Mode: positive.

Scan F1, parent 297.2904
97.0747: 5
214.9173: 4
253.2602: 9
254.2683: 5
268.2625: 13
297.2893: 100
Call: The ion is C18H37N2O+. A better scan would help confirm this. tR 7.1 min.

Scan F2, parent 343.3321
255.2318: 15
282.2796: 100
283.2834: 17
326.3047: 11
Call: C20H43N2O2+; most likely C20H42N2O2 as [M+H]+. No structure assigned. tR 7.7 min.
Possible structures for C20H42N2O2 [M+H]+ (probability): N-[2-(2-hydroxyethylamino)ethyl]hexadecanamide, CCCCCCCCCCCCCCCC(=O)NCCNCCO, p=0.30; CCCCCCCCCCCCCCCC(=O)N(CCN)CCO (in silico), p=0.09; other, p=0.61
Assigned peaks: 326.3047 = C20H40NO2+ (NH3 lost); 282.2796 = C18H36NO+ (C2H7NO lost); 255.2318 = C16H31O2+ (C4H12N2 lost)

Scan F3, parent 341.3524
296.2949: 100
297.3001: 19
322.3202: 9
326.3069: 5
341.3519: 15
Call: [M+H]+ of C21H44N2O; a weak lead is N-[3-(dimethylamino)propyl]hexadecanamide, CCCCCCCCCCCCCCCC(=O)NCCCN(C)C or something close to it. tR 8.0 min.
Possible structures for C21H44N2O [M+H]+ (probability): N-[3-(dimethylamino)propyl]hexadecanamide, CCCCCCCCCCCCCCCC(=O)NCCCN(C)C, p=0.44; N-[2-(dimethylamino)ethyl]-N-methylhexadecanamide, CCCCCCCCCCCCCCCC(=O)N(C)CCN(C)C, p=0.04; N-[2-(dimethylamino)ethyl]heptadecanamide, CCCCCCCCCCCCCCCCC(=O)NCCN(C)C, p=0.04; other, p=0.48
Assigned peaks: 341.3519 = C21H45N2O+ (precursor); 296.2949 = C19H38NO+ (C2H7N lost)

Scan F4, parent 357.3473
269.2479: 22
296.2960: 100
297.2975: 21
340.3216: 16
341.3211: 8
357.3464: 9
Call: C21H45N2O2+; most likely C21H44N2O2 as [M+H]+. No structure assigned. tR 8.0 min.
Possible structures for C21H44N2O2 [M+H]+ (probability): N-[3-(2-hydroxyethylamino)propyl]hexadecanamide, CCCCCCCCCCCCCCCC(=O)NCCCNCCO, p=0.11; 3-(hexadecanoylamino)-N,N-dimethylpropan-1-amine oxide, CCCCCCCCCCCCCCCC(=O)NCCC[N+](C)(C)[O-], p=0.08; other, p=0.81
Assigned peaks: 357.3464 = C21H45N2O2+ (precursor); 340.3216 = C21H42NO2+ (NH3 lost); 296.2960 = C19H38NO+ (C2H7NO lost); 269.2479 = C17H33O2+ (C4H12N2 lost)

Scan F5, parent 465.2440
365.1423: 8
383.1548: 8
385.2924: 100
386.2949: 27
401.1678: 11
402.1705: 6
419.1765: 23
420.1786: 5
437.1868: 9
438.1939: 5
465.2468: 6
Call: [M+Na]+ of C20H42O8S; a weak lead is CCCCCCCCCCCCOCCOCCOCCOCCOS(=O)(=O)O or something close to it. tR 8.1 min.
Possible structures for C20H42O8S [M+Na]+ (probability): CCCCCCCCCCCCOCCOCCOCCOCCOS(=O)(=O)O, p=0.66; other, p=0.34
Assigned peaks: 465.2468 = C20H42NaO8S+ (precursor); 385.2924 = C20H42NaO5+ (SO3 lost)

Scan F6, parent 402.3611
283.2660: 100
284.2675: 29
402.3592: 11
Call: Best ion formula, uncertain: C23H48NO4+. tR 8.2 min.
Possible structures for C23H48NO4 [M]+ (probability): 2-hexadecanoyloxyethyl-bis(2-hydroxyethyl)-methylazanium, CCCCCCCCCCCCCCCC(=O)OCC[N+](C)(CCO)CCO, p=0.47; other, p=0.53
Assigned peaks: 402.3592 = C23H48NO4+ (precursor); 283.2660 = C18H35O2+

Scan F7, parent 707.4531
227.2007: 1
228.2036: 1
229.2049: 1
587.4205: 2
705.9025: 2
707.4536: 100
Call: Best ion formula, uncertain: C34H68NaO13+. A better scan would help confirm this. tR 8.3 min.

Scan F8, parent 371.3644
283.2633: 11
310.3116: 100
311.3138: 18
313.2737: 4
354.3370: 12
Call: C22H47N2O2+; most likely C22H46N2O2 as [M+H]+. No structure assigned. tR 8.4 min.
Possible structures for C22H46N2O2 [M+H]+ (probability): N-[2-(2-hydroxyethylamino)ethyl]octadecanamide, CCCCCCCCCCCCCCCCCC(=O)NCCNCCO, p=0.30; N-(2-aminoethyl)-N-(2-hydroxyethyl)octadecanamide, CCCCCCCCCCCCCCCCCC(=O)N(CCN)CCO, p=0.03; other, p=0.67
Assigned peaks: 354.3370 = C22H44NO2+ (NH3 lost); 310.3116 = C20H40NO+ (C2H7NO lost); 283.2633 = C18H35O2+ (C4H12N2 lost)

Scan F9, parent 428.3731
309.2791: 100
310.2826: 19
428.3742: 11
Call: [M]+ of C25H50NO4; a weak lead is CCCCCCCCC=CCCCCCCCC(=O)OCC[N+](C)(CCO)CCO or something close to it. tR 8.4 min.
Possible structures for C25H50NO4 [M]+ (probability): CCCCCCCCC=CCCCCCCCC(=O)OCC[N+](C)(CCO)CCO, p=0.59; other, p=0.41
Assigned peaks: 428.3742 = C25H50NO4+ (precursor); 309.2791 = C20H37O2+

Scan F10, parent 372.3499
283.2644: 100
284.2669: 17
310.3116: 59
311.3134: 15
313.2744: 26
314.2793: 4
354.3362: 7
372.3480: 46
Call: C22H46NO3+; most likely C22H45NO3 as [M+H]+. No structure assigned. tR 8.4 min.
Possible structures for C22H46NO3 [M]+ (probability): 2-hexadecanoyloxyethyl-(2-hydroxyethyl)-dimethylazanium, CCCCCCCCCCCCCCCC(=O)OCC[N+](C)(C)CCO, p=0.11; other, p=0.89
Assigned peaks: 372.3480 = C22H46NO3+ (precursor); 354.3362 = C22H44NO2+ (H2O lost); 313.2744 = C19H37O3+ (C3H9N lost); 310.3116 = C20H40NO+ (C2H6O2 lost); 283.2644 = C18H35O2+ (C4H11NO lost)

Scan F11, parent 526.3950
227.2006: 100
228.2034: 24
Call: [M+NH4]+ of C26H52O9; a weak lead is CCCCCCCCCCCCOCCOCCOCCOCCOCCOCCOCC(=O)O or something close to it. This ion alone may not settle the call. tR 8.4 min.
Assigned peaks: 227.2006 = C14H27O2+

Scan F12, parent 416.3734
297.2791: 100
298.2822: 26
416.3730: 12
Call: Best ion formula, uncertain: C24H50NO4+. tR 8.5 min.
Possible structures for C24H50NO4 [M]+ (probability): CCCCCCCCCCCCCCCCC(=O)OCC[N+](C)(CCO)CCO (in silico), p=0.11; other, p=0.89
Assigned peaks: 416.3730 = C24H50NO4+ (precursor); 297.2791 = C19H37O2+

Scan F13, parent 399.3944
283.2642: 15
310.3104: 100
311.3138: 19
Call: [M]+ of C24H51N2O2; a weak lead is CCCCCCCCCCCCCCCCC(=O)NCCC[N+](C)(C)CCO or something close to it. Class: Fatty Acyls. tR 8.5 min.
Possible structures (probability): 2-hydroxyethyl-dimethyl-[2-(octadecanoylamino)ethyl]azanium, CCCCCCCCCCCCCCCCCC(=O)NCC[N+](C)(C)CCO as [M]+, p=0.12; CCCCCCCCCCCCCCCCC(=O)NCCC[N+](C)(C)CCO as [M]+, p=0.11; N-[2-[ethyl(2-hydroxyethyl)amino]ethyl]octadecanamide, CCCCCCCCCCCCCCCCCC(=O)NCCN(CC)CCO as [M+H]+, p=0.03; other, p=0.74
Assigned peaks: 310.3104 = C20H40NO+ (C4H11NO lost); 283.2642 = C18H35O2+

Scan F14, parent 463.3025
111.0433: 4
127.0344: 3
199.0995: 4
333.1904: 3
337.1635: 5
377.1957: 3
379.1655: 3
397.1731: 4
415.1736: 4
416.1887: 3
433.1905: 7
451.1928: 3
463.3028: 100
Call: The ion is C25H44NaO6+. This ion alone may not settle the call. tR 8.6 min.

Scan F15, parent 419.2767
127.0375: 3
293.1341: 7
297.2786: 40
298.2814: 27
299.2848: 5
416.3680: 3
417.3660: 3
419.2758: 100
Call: Best ion formula, uncertain: C23H40NaO5+. This ion alone may not settle the call. tR 8.6 min.
Assigned peaks: 419.2758 = C23H40NaO5+ (precursor); 297.2786 = C19H37O2+; 293.1341 = C14H22NaO5+

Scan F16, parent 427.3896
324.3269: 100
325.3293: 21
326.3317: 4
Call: [M+H]+ of C25H50N2O3; a weak lead is carboxymethyl-dimethyl-[3-(octadecanoylamino)propyl]azanium, CCCCCCCCCCCCCCCCCC(=O)NCCC[N+](C)(C)CC(=O)[O-] or something close to it. tR 8.7 min.
Possible structures for C25H50N2O3 [M+H]+ (probability): carboxymethyl-dimethyl-[3-(octadecanoylamino)propyl]azanium, CCCCCCCCCCCCCCCCCC(=O)NCCC[N+](C)(C)CC(=O)[O-], p=0.69; CC(C)CCCCCCCCCCCCCCC(=O)NCCC[N+](C)(C)CC(=O)[O-], p=0.06; other, p=0.25
Assigned peaks: 324.3269 = C21H42NO+

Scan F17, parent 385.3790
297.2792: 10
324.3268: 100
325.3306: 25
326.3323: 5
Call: C23H49N2O2+; most likely C23H48N2O2 as [M+H]+. No structure assigned. tR 8.7 min.
Possible structures for C23H48N2O2 [M+H]+ (probability): N,N-dimethyl-3-(octadecanoylamino)propan-1-amine oxide, CCCCCCCCCCCCCCCCCC(=O)NCCC[N+](C)(C)[O-], p=0.49; other, p=0.51
Assigned peaks: 324.3268 = C21H42NO+ (C2H7NO lost); 297.2792 = C19H37O2+ (C4H12N2 lost)

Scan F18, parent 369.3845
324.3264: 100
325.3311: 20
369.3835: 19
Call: Likely Stearamidopropyl dimethylamine, CCCCCCCCCCCCCCCCCC(=O)NCCCN(C)C or a close isomer (C23H48N2O, [M+H]+). Class: Fatty Acyls. tR 8.7 min.
Possible structures for C23H48N2O [M+H]+ (probability): Stearamidopropyl dimethylamine, CCCCCCCCCCCCCCCCCC(=O)NCCCN(C)C, p=0.80; other, p=0.20
Assigned peaks: 369.3835 = C23H49N2O+ (precursor); 324.3264 = C21H42NO+ (C2H7N lost)

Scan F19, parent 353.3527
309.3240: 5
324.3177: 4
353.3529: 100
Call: Best ion formula, uncertain: C22H45N2O+. tR 8.7 min.
Possible structures (probability): 2-(2-heptadecyl-4,5-dihydroimidazol-1-yl)ethanol, CCCCCCCCCCCCCCCCCC1=NCCN1CCO as [M+H]+, p=0.39; 1-(2-heptadecyl-4,5-dihydroimidazol-1-yl)ethanol, CCCCCCCCCCCCCCCCCC1=NCCN1C(C)O as [M+H]+, p=0.07; CCCCCCCCCCCCCCCC1=NCC[N+]1(CC)CCO as [M]+, p=0.04; other, p=0.50
Assigned peaks: 353.3529 = C22H45N2O+ (precursor); 309.3240 = C20H41N2+ (C2H4O lost)

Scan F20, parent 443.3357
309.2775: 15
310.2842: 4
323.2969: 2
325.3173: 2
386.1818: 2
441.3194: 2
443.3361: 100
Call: Best ion formula, uncertain: C23H48NaO6+. This ion alone may not settle the call. tR 8.8 min.
Assigned peaks: 443.3361 = C23H48NaO6+ (precursor); 323.2969 = C21H39O2+

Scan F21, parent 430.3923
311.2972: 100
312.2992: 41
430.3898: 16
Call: [M]+ of C25H52NO4; a weak lead is bis(2-hydroxyethyl)-methyl-(2-octadecanoyloxyethyl)azanium, CCCCCCCCCCCCCCCCCC(=O)OCC[N+](C)(CCO)CCO or something close to it. tR 8.9 min.
Possible structures (probability): bis(2-hydroxyethyl)-methyl-(2-octadecanoyloxyethyl)azanium, CCCCCCCCCCCCCCCCCC(=O)OCC[N+](C)(CCO)CCO as [M]+, p=0.62; 2-(2-prop-2-enoxyethoxy)ethyl octadecanoate, C=CCOCCOCCOC(=O)CCCCCCCCCCCCCCCCC as [M+NH4]+, p=0.04; 2-[2-[2-(methylamino)ethoxy]ethoxy]ethyl octadecanoate, CCCCCCCCCCCCCCCCCC(=O)OCCOCCOCCNC as [M+H]+, p=0.03; other, p=0.31
Assigned peaks: 430.3898 = C25H52NO4+ (precursor); 311.2972 = C20H39O2+

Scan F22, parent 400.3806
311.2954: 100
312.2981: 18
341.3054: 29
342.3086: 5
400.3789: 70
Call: C24H50NO3+; most likely C24H50NO3 as [M]+. No structure assigned. tR 9.2 min.
Assigned peaks: 400.3789 = C24H50NO3+ (precursor); 341.3054 = C21H41O3+ (C3H9N lost); 311.2954 = C20H39O2+ (C4H11NO lost)

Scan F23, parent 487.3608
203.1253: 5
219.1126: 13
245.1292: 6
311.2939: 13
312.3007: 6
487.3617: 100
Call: C25H52NaO7+; most likely C25H52O7 as [M+Na]+. No structure assigned. This ion alone may not settle the call. tR 9.4 min.
Assigned peaks: 487.3617 = C25H52NaO7+ (precursor); 311.2939 = C20H39O2+; 203.1253 = C10H19O4+

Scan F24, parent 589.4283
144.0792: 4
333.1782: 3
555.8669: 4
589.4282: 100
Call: Best ion formula, uncertain: C30H62NaO9+. A better scan would help confirm this. tR 9.8 min.

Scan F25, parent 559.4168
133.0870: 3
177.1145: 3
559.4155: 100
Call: Best ion formula, uncertain: C29H60NaO8+. This ion alone may not settle the call. tR 9.8 min.

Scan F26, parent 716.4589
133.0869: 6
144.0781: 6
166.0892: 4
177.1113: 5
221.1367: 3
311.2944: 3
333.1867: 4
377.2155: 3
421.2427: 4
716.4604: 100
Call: Best ion formula, uncertain: C34H70NO12S+. A better scan would help confirm this. tR 9.9 min.
Assigned peaks: 716.4604 = C34H70NO12S+ (precursor); 421.2427 = C20H37O9+; 311.2944 = C20H39O2+

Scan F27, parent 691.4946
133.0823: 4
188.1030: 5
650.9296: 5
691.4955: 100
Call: Best ion formula, uncertain: C35H72NaO11+. This ion alone may not settle the call. tR 10.0 min.

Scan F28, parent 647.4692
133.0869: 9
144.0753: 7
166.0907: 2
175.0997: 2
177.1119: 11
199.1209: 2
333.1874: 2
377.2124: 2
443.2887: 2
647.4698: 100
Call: C33H68NaO10+; most likely C33H68O10 as [M+Na]+. No structure assigned. A better scan would help confirm this. tR 10.0 min.
Possible structures for C33H68O10 [M+Na]+ (probability): CCCCCCCCCCCCCCCOCCOCCOCCOCCOCCOCCOCCOCCOCCO, p=0.17; CCCCCCCCCCCCOCC(C)OCC(C)OCC(C)OCCOCCOCCOCCOCCOCCO, p=0.07; CCCCCCCCCCCCCOCCOCCOCCOCCOCCOCCOCCOCCOCCOCC, p=0.06; other, p=0.70
Assigned peaks: 647.4698 = C33H68NaO10+ (precursor); 443.2887 = C20H43O10+; 377.2124 = C16H34NaO8+

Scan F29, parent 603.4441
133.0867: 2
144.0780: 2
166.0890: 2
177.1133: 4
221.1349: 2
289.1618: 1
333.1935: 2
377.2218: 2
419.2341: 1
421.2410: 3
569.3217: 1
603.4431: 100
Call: C31H64NaO9+; most likely C31H64O9 as [M+Na]+. No structure assigned. tR 10.1 min.
Possible structures for C31H64O9 [M+Na]+ (probability): CCCCCCCCCCCCCCCOCCOCCOCCOCCOCCOCCOCCOCCO, p=0.36; CCCCCCCCCCCCCOCCOCCOCCOCCOCCOCCOCCOCCOCC, p=0.17; CCCCCCCCCCCCOCC(C)OCC(C)OCC(C)OCCOCCOCCOCCOCCO, p=0.06; CCCCCCCCCCCCCOCC(C)OCC(C)OCCOCCOCCOCCOCCOCCO, p=0.06; other, p=0.35
Assigned peaks: 603.4431 = C31H64NaO9+ (precursor); 421.2410 = C18H38NaO9+; 221.1349 = C17H17+

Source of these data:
Species named by the depositors: Homo sapiens
MS platform: maXis
This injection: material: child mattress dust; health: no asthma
Dataset: Mattress Dust
Tags: asthma
